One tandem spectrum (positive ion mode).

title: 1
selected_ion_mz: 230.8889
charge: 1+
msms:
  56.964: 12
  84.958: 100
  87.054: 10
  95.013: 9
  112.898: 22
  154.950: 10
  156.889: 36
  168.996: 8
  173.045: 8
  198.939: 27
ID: Precursor loses C2H2O3 to 156.889. No formula scored well. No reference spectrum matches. Retention time: 10.5 min.

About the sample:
Instrument: 6545 Q-TOF LC/MS
Run details: run type: blank
Study: Metadata upload MSV000089900 -GNPS - Untargeted metabolomics of mice BALF (treatment of ARDS with engineered EVs) (POSITIVE mode)
MassIVE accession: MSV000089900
